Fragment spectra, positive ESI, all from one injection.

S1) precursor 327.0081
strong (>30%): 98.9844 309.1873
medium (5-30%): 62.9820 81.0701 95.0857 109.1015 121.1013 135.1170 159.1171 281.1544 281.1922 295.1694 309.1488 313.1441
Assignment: Best ion formula, uncertain: C9H19Cl3O4P+. Retention 18.1 min.

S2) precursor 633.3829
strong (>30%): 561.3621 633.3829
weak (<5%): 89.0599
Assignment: Best ion formula, uncertain: C30H58NaO12+. Confidence 0.51. Retention 18.2 min.
Peak assignments: 89.0599 C4H9O2+ | 633.3829 C30H58NaO12+ (precursor)

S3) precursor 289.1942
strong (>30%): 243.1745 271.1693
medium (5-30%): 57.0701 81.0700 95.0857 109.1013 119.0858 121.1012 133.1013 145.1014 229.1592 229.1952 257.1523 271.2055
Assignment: By mass alone: 145.1014 C11H13+, 133.1013 C10H13+, 121.1012 C9H13+, 119.0858 C9H11+, 109.1013 C8H13+, 95.0857 C7H11+, 81.0700 C6H9+, 57.0701 C4H9+. No confident formula. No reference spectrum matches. Retention 18.6 min.

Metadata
Mass spectrometer: Q Exactive HF
Study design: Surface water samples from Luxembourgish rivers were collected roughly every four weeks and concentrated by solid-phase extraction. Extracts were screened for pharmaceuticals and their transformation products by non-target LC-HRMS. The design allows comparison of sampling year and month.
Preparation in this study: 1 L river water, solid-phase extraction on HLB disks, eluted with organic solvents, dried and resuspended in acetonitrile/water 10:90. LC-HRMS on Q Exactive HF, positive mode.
Material: river surface water
Method: LC-HRMS Q Exactive HF, positive mode
Setting: river, Luxembourg monitoring
Extract: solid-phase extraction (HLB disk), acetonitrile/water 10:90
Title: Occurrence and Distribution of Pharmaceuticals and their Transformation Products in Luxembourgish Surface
